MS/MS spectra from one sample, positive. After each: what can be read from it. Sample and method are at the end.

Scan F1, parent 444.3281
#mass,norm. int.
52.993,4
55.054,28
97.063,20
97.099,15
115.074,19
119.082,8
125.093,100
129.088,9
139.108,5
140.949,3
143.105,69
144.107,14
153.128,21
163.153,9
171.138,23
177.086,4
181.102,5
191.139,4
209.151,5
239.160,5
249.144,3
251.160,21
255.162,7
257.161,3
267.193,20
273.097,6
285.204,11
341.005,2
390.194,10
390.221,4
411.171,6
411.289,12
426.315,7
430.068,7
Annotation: Fragments with one fitting formula: 97.099 C7H13+, 55.054 C4H7+. RT = 181 s

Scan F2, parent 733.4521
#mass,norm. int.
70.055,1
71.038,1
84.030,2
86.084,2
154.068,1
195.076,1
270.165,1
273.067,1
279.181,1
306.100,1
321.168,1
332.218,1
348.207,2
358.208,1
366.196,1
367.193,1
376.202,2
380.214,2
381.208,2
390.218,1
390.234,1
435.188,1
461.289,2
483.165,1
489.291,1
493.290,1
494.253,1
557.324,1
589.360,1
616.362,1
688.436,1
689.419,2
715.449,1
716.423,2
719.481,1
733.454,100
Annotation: Formula candidates: C42H61N4O7+, score 0.14. Losses from the precursor: NH3 to 716.423, CH3NO to 688.436. RT = 101 s

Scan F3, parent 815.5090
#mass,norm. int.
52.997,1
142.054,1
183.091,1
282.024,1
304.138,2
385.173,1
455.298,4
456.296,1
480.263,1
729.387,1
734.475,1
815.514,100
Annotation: Tentatively CCCCCCCCCc1ccc(OCCOCCOCCOCCOCCOCCOCCOCCOCCOCCOCCOCCOCCO)cc1 (C41H76O14, [M+Na]+). This ion alone may not settle the call. RT = 149 s

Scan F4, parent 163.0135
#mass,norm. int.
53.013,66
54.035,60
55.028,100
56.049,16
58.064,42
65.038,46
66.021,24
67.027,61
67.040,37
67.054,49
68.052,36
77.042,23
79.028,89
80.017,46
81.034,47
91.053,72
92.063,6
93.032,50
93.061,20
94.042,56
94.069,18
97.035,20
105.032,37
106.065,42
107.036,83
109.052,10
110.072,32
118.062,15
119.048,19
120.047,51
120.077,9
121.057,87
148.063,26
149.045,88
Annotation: Losses from the precursor: H3PO4 to 65.038. Fragments with one fitting formula: 67.027 C3H3N2+, 54.035 C3H4N+, 53.013 C2HN2+. RT = 22 s

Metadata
Organism: Antarctic bacteria
Instrument: Agilent QTOF
This injection: treatment: sodium nitroprusside (SNP)
Data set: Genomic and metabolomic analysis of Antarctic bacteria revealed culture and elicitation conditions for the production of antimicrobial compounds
Tags: Metabolome, Antarctic, Bacteria
